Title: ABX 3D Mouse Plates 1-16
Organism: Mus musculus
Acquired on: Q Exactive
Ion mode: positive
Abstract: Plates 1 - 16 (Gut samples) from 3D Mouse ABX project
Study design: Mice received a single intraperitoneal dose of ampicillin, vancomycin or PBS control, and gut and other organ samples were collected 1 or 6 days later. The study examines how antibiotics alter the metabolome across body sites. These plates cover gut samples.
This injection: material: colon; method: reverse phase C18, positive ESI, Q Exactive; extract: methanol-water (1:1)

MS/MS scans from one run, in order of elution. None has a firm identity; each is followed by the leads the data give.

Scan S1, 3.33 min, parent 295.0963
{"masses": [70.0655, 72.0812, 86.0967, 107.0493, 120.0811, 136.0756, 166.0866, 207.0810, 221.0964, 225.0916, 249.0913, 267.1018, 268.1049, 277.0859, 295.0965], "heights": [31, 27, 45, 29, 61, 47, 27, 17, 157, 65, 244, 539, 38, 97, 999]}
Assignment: Ranked ion formulas (unconfirmed): C10H19N2O6S+ (91% of fragment height). The first would be C10H18N2O6S as [M+H]+. Assuming C10H19N2O6S+: peaks explained: 277.0859 C10H17N2O5S+, 267.1018 C9H19N2O5S+, 249.0913 C9H17N2O4S+, 225.0916 C7H17N2O4S+, 221.0964 C8H17N2O3S+, 166.0866 C9H12NO2+, 136.0756 C8H10NO+, 120.0811 C8H10N+, 107.0493 C7H7O+, 86.0967 C5H12N+, 72.0812 C4H10N+, 70.0655 C4H8N+. Losses from the precursor: H2O to 277.0859, CO to 267.1018, CH2O2 to 249.0913, C2H2O3 to 221.0964.

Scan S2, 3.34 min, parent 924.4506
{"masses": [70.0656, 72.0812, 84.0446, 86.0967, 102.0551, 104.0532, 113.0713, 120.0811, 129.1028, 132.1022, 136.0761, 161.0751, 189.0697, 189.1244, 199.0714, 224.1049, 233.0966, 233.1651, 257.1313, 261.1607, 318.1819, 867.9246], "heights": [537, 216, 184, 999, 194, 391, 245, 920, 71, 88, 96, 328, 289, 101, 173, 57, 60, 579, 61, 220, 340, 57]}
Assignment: Low-mass fragments fit 136.0761 C8H10NO+, 132.1022 C6H14NO2+, 129.1028 C6H13N2O+, 120.0811 C8H10N+, 113.0713 C5H9N2O+, 102.0551 C4H8NO2+, 86.0967 C5H12N+, 84.0446 C4H6NO+, 72.0812 C4H10N+, 70.0656 C4H8N+. Possible markers: 120.0811 (phenylalanine immonium), 86.0967 (leucine or isoleucine immonium), 84.0446 (glutamate or glutamine fragment).

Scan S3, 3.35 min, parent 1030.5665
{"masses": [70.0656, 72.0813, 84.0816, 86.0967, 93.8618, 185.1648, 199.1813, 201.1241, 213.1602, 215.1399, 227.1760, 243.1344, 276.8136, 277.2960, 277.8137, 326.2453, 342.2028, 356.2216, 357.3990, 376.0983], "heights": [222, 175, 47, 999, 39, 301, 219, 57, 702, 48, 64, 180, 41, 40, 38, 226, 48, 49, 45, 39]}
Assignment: Low-mass fragments fit 86.0967 C5H12N+, 72.0813 C4H10N+, 70.0656 C4H8N+. Possible markers: 86.0967 (leucine or isoleucine immonium), 70.0656 (proline immonium).

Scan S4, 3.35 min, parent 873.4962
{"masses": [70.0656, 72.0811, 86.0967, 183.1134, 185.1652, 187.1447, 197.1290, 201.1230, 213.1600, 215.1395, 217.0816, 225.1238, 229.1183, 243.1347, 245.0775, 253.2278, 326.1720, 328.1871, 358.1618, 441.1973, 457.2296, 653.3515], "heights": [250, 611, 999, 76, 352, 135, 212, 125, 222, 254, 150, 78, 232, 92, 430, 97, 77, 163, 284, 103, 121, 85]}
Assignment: Ion formula probably C39H69N8O14+. (p = 0.62).
Peak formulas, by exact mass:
- 70.0656 C4H8N+
- 72.0811 C4H10N+
- 86.0967 C5H12N+
- 183.1134 C9H15N2O2+
- 185.1652 C10H21N2O+
- 187.1447 C9H19N2O2+
- 197.1290 C10H17N2O2+
- 201.1230 C9H17N2O3+
- 213.1600 C11H21N2O2+
- 215.1395 C10H19N2O3+
- 217.0816 C8H13N2O5+
- 225.1238 C11H17N2O3+
- 229.1183 C10H17N2O4+
- 253.2278 C15H29N2O+

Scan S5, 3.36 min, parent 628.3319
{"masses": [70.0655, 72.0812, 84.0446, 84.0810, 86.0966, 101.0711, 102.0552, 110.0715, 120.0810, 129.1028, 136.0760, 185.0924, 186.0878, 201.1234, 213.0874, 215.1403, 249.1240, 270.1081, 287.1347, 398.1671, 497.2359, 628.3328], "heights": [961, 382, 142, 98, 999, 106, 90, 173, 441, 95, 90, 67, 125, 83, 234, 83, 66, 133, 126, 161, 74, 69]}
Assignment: Ion C27H46N7O10+, likely [M+H]+ of C27H45N7O10; structure open. A better scan would help confirm this. (p = 0.77).
Peak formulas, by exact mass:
- 70.0655 C4H8N+
- 72.0812 C4H10N+
- 84.0446 C4H6NO+
- 84.0810 C5H10N+
- 86.0966 C5H12N+
- 101.0711 C4H9N2O+
- 102.0552 C4H8NO2+
- 110.0715 C5H8N3+
- 120.0810 C8H10N+
- 129.1028 C6H13N2O+
- 136.0760 C8H10NO+
- 185.0924 C8H13N2O3+
- 186.0878 C7H12N3O3+
- 201.1234 C9H17N2O3+
- 213.0874 C9H13N2O4+
- 215.1403 C10H19N2O3+
- 249.1240 C13H17N2O3+
- 270.1081 C11H16N3O5+
- 398.1671 C16H24N5O7+
- 497.2359 C21H33N6O8+
- 628.3328 C27H46N7O10+ (precursor)

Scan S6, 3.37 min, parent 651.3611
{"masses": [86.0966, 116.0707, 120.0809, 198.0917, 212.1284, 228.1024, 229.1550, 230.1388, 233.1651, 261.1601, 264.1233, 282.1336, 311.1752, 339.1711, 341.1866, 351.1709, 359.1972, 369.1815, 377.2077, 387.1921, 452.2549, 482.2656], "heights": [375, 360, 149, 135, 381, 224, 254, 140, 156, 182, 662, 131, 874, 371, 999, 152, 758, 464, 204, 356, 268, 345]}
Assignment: Ion formula probably C32H51N4O10+. (p = 0.64).
Peak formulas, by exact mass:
- 86.0966 C5H12N+
- 116.0707 C5H10NO2+
- 120.0809 C8H10N+
- 198.0917 C13H12NO+
- 212.1284 C11H18NO3+
- 228.1024 C14H14NO2+
- 229.1550 C11H21N2O3+
- 230.1388 C11H20NO4+
- 233.1651 C14H21N2O+
- 261.1601 C15H21N2O2+
- 264.1233 C14H18NO4+
- 282.1336 C14H20NO5+
- 311.1752 C19H23N2O2+
- 339.1711 C20H23N2O3+
- 341.1866 C20H25N2O3+
- 351.1709 C21H23N2O3+
- 359.1972 C20H27N2O4+
- 369.1815 C21H25N2O4+
- 377.2077 C20H29N2O5+
- 387.1921 C21H27N2O5+
- 452.2549 C28H36O5+•
- 482.2656 C29H38O6+•

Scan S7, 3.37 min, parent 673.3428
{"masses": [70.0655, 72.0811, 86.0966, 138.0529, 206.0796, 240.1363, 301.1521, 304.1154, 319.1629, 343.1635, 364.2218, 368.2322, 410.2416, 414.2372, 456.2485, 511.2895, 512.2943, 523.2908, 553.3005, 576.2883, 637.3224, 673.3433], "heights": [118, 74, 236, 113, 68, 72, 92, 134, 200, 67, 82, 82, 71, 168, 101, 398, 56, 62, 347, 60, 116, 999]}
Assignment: Ion C32H50N4NaO10+, likely [M+Na]+ of C32H50N4O10; structure open. Likely class: Carboxylic acids and derivatives. (p = 0.89).
Peak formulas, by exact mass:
- 70.0655 C4H8N+
- 72.0811 C4H10N+
- 86.0966 C5H12N+
- 138.0529 C5H9NNaO2+
- 206.0796 C9H13NNaO3+
- 240.1363 C14H19NNaO+
- 343.1635 C17H24N2NaO4+
- 410.2416 C22H33N3NaO3+
- 511.2895 C26H40N4NaO5+
- 576.2883 C27H43N3NaO9+ loss of C5H7NO
- 673.3433 C32H50N4NaO10+ (precursor)
Chance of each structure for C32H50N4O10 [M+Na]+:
- CC(C)CC(NC(=O)C(Cc1ccccc1)NCC(=O)C(O)C(O)C(O)CO)C(=O)NC(CC(C)C)C(=O)N1CCCC1C(=O)O (in silico) 6%
- CCC(C)C(NC(=O)C(Cc1ccccc1)NCC(=O)C(O)C(O)C(O)CO)C(=O)NC(CC(C)C)C(=O)N1CCCC1C(=O)O (in silico) 3%
- CCC(C)C(NC(=O)C(CC(C)C)NC(=O)C(Cc1ccccc1)NCC(=O)C(O)C(O)C(O)CO)C(=O)N1CCCC1C(=O)O (in silico) 3%
- something else 88%

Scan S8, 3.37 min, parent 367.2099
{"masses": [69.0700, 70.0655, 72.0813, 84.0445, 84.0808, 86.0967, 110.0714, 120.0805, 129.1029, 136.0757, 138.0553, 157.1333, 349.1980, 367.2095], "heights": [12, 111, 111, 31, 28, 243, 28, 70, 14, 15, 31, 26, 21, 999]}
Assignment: Ranked ion formulas (unconfirmed): C16H27N6O4+ (100% of fragment height). Low-mass fragments fit 138.0553 C7H8NO2+, 129.1029 C6H13N2O+, 120.0805 C8H10N+, 110.0714 C5H8N3+, 86.0967 C5H12N+, 84.0808 C5H10N+, 84.0445 C4H6NO+, 72.0813 C4H10N+, 70.0655 C4H8N+. Possible markers: 120.0805 (phenylalanine immonium), 86.0967 (leucine or isoleucine immonium), 70.0655 (proline immonium).

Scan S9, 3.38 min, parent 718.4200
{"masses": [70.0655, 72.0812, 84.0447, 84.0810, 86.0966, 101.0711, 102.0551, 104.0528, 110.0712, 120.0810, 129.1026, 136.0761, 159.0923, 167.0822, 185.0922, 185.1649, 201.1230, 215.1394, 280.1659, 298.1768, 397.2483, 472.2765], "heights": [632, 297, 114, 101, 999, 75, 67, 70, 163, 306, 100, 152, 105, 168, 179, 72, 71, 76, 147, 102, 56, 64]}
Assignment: Low-mass fragments fit 159.0923 C10H11N2+, 136.0761 C8H10NO+, 129.1026 C6H13N2O+, 120.0810 C8H10N+, 110.0712 C5H8N3+, 102.0551 C4H8NO2+, 101.0711 C4H9N2O+, 86.0966 C5H12N+, 84.0810 C5H10N+, 84.0447 C4H6NO+, 72.0812 C4H10N+, 70.0655 C4H8N+. Possible markers: 136.0761 (tyrosine immonium), 120.0810 (phenylalanine immonium), 110.0712 (histidine immonium).

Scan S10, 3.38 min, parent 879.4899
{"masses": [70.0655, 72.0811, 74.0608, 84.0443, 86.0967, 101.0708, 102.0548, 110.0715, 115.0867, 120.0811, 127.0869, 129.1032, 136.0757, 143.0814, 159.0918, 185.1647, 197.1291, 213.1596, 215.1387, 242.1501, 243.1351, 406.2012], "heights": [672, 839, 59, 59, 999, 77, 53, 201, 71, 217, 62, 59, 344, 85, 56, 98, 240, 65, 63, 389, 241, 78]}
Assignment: Low-mass fragments fit 159.0918 C10H11N2+, 143.0814 C6H11N2O2+, 129.1032 C6H13N2O+, 127.0869 C6H11N2O+, 120.0811 C8H10N+, 115.0867 C5H11N2O+, 110.0715 C5H8N3+, 102.0548 C4H8NO2+, 101.0708 C4H9N2O+, 86.0967 C5H12N+, 84.0443 C4H6NO+, 74.0608 C3H8NO+, 72.0811 C4H10N+, 70.0655 C4H8N+. Possible markers: 120.0811 (phenylalanine immonium), 110.0715 (histidine immonium), 86.0967 (leucine or isoleucine immonium).

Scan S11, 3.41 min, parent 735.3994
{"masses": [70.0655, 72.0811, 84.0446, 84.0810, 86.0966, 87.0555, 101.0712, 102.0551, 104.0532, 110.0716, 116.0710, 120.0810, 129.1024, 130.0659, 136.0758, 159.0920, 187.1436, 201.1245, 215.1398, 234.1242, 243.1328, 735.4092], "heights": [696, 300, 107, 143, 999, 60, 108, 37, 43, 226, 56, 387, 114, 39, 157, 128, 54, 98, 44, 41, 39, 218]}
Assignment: Low-mass fragments fit 159.0920 C10H11N2+, 136.0758 C8H10NO+, 129.1024 C6H13N2O+, 120.0810 C8H10N+, 116.0710 C5H10NO2+, 101.0712 C4H9N2O+, 87.0555 C3H7N2O+, 86.0966 C5H12N+, 84.0810 C5H10N+, 84.0446 C4H6NO+, 72.0811 C4H10N+, 70.0655 C4H8N+. Possible markers: 136.0758 (tyrosine immonium), 120.0810 (phenylalanine immonium), 86.0966 (leucine or isoleucine immonium).

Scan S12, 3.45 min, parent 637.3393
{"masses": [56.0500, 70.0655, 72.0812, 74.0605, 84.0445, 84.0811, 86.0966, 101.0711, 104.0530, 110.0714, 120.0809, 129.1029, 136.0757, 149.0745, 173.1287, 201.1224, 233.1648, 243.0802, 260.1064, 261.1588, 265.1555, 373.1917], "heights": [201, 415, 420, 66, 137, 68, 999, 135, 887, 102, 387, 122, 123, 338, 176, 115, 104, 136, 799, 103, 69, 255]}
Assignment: Low-mass fragments fit 129.1029 C6H13N2O+, 120.0809 C8H10N+, 110.0714 C5H8N3+, 101.0711 C4H9N2O+, 86.0966 C5H12N+, 84.0811 C5H10N+, 84.0445 C4H6NO+, 74.0605 C3H8NO+, 72.0812 C4H10N+, 70.0655 C4H8N+, 56.0500 C3H6N+. Possible markers: 120.0809 (phenylalanine immonium), 86.0966 (leucine or isoleucine immonium), 70.0655 (proline immonium).

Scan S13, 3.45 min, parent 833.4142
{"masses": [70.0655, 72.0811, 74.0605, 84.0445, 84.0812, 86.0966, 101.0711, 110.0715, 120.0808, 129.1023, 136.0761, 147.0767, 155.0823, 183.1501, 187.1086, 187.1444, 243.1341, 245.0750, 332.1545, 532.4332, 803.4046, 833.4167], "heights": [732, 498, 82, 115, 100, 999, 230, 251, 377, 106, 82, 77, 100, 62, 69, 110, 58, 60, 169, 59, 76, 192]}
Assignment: Low-mass fragments fit 147.0767 C5H11N2O3+, 136.0761 C8H10NO+, 120.0808 C8H10N+, 110.0715 C5H8N3+, 101.0711 C4H9N2O+, 86.0966 C5H12N+, 84.0812 C5H10N+, 84.0445 C4H6NO+, 74.0605 C3H8NO+, 72.0811 C4H10N+, 70.0655 C4H8N+. Possible markers: 120.0808 (phenylalanine immonium), 110.0715 (histidine immonium), 86.0966 (leucine or isoleucine immonium).

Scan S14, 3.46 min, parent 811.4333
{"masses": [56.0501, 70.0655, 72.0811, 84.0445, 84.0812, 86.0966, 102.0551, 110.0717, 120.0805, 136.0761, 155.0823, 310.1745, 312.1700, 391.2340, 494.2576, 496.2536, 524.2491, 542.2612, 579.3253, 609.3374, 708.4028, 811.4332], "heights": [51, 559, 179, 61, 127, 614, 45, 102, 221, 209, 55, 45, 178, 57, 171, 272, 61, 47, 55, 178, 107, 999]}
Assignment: Ion C38H60N8NaO10+, likely [M+Na]+ of C38H60N8O10; structure open. Likely class: Polypeptides. Another ion of the same compound would help confirm this. (p = 0.88).
Peak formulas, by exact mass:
- 56.0501 C3H6N+
- 70.0655 C4H8N+
- 72.0811 C4H10N+
- 84.0445 C4H6NO+
- 84.0812 C5H10N+
- 86.0966 C5H12N+
- 102.0551 C4H8NO2+
- 110.0717 C5H8N3+
- 120.0805 C8H10N+
- 136.0761 C8H10NO+
- 155.0823 C7H11N2O2+
- 811.4332 C38H60N8NaO10+ (precursor)

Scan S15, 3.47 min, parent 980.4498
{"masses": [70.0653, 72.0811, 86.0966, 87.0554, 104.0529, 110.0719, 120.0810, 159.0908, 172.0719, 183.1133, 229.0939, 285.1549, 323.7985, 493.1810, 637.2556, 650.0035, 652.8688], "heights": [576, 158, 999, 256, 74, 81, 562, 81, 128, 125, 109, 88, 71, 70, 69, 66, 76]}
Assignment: Low-mass fragments fit 172.0719 C6H10N3O3+, 120.0810 C8H10N+, 87.0554 C3H7N2O+, 86.0966 C5H12N+, 72.0811 C4H10N+, 70.0653 C4H8N+. Possible markers: 120.0810 (phenylalanine immonium), 86.0966 (leucine or isoleucine immonium), 70.0653 (proline immonium).

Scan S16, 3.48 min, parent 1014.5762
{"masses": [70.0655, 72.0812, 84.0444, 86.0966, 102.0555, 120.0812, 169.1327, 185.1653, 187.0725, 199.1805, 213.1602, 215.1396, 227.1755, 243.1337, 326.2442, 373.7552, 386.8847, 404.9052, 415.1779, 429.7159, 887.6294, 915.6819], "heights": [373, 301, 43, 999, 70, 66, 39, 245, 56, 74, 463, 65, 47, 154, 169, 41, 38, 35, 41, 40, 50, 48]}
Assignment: Low-mass fragments fit 120.0812 C8H10N+, 102.0555 C4H8NO2+, 86.0966 C5H12N+, 72.0812 C4H10N+, 70.0655 C4H8N+. Possible markers: 86.0966 (leucine or isoleucine immonium), 70.0655 (proline immonium).

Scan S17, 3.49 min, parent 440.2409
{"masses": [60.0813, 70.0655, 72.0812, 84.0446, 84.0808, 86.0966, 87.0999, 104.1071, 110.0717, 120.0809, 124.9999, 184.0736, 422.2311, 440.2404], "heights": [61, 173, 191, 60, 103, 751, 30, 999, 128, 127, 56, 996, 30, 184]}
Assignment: A weak lead: PC 11:0, C19H38NO8P, [M+H]+. (p = 0.91).
Peak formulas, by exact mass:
- 60.0813 C3H10N+
- 70.0655 C4H8N+
- 72.0812 C4H10N+
- 84.0446 C4H6NO+
- 84.0808 C5H10N+
- 86.0966 C5H12N+
- 104.1071 C5H14NO+
- 120.0809 C8H10N+
- 124.9999 C2H6O4P+
- 184.0736 C5H15NO4P+
- 440.2404 C19H39NO8P+ (precursor)

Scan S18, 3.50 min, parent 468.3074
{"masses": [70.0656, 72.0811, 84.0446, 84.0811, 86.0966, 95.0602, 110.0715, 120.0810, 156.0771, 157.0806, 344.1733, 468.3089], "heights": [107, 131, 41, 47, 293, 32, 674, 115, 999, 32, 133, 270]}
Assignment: Ion formula probably C24H42N3O6+. A better scan would help confirm this. (p = 0.74).
Peak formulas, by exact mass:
- 70.0656 C4H8N+
- 72.0811 C4H10N+
- 84.0446 C4H6NO+
- 84.0811 C5H10N+
- 86.0966 C5H12N+
- 110.0715 C5H8N3+
- 120.0810 C8H10N+
- 156.0771 C6H10N3O2+
- 468.3089 C24H42N3O6+ (precursor)

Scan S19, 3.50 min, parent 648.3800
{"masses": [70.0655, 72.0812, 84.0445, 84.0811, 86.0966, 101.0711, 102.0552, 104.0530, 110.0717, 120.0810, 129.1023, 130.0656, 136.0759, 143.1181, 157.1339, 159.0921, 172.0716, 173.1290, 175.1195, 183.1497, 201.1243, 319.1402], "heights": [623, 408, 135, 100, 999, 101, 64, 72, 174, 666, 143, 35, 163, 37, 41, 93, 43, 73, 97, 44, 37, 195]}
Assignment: Ion formula probably C30H50N9O7+. Another ion of the same compound would help confirm this. (p = 0.79).
Peak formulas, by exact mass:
- 70.0655 C4H8N+
- 72.0812 C4H10N+
- 84.0445 C4H6NO+
- 84.0811 C5H10N+
- 86.0966 C5H12N+
- 101.0711 C4H9N2O+
- 102.0552 C4H8NO2+
- 110.0717 C5H8N3+
- 120.0810 C8H10N+
- 129.1023 C6H13N2O+
- 136.0759 C8H10NO+
- 157.1339 C8H17N2O+
- 159.0921 C10H11N2+
- 172.0716 C6H10N3O3+
- 173.1290 C8H17N2O2+
- 175.1195 C6H15N4O2+
- 183.1497 C10H19N2O+
- 319.1402 C15H19N4O4+

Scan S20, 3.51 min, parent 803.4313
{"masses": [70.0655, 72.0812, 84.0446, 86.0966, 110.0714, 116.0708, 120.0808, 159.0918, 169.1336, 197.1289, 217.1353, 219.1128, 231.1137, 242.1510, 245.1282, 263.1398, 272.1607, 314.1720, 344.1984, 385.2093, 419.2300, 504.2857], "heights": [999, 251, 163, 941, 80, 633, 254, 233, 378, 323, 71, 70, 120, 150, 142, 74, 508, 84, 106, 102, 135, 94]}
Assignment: Low-mass fragments fit 159.0918 C10H11N2+, 120.0808 C8H10N+, 116.0708 C5H10NO2+, 110.0714 C5H8N3+, 86.0966 C5H12N+, 84.0446 C4H6NO+, 72.0812 C4H10N+, 70.0655 C4H8N+. Possible markers: 159.0918 (tryptophan immonium), 120.0808 (phenylalanine immonium), 86.0966 (leucine or isoleucine immonium).

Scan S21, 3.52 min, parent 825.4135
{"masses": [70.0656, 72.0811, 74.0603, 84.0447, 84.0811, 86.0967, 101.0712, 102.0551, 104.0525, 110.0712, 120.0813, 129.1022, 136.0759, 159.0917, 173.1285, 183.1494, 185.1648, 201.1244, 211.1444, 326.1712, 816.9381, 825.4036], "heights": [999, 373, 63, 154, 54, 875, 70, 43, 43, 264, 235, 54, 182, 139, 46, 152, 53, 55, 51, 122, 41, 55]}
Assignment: Low-mass fragments fit 159.0917 C10H11N2+, 136.0759 C8H10NO+, 120.0813 C8H10N+, 110.0712 C5H8N3+, 101.0712 C4H9N2O+, 86.0967 C5H12N+, 84.0811 C5H10N+, 84.0447 C4H6NO+, 74.0603 C3H8NO+, 72.0811 C4H10N+, 70.0656 C4H8N+. Possible markers: 136.0759 (tyrosine immonium), 120.0813 (phenylalanine immonium), 110.0712 (histidine immonium).

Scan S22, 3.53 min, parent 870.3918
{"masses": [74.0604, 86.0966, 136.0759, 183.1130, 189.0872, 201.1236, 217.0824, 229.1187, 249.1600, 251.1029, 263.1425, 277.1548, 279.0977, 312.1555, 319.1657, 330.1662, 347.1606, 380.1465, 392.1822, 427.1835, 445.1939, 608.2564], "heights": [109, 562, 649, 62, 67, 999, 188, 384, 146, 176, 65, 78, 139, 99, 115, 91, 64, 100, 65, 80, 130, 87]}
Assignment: Ion formula probably C38H60N7O14S+. (p = 0.65).
Peak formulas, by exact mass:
- 74.0604 C3H8NO+
- 86.0966 C5H12N+
- 136.0759 C8H10NO+
- 183.1130 C9H15N2O2+
- 189.0872 C7H13N2O4+
- 201.1236 C9H17N2O3+
- 229.1187 C10H17N2O4+
- 249.1600 C14H21N2O2+
- 251.1029 C12H15N2O4+
- 277.1548 C15H21N2O3+
- 279.0977 C13H15N2O5+
- 312.1555 C14H22N3O5+
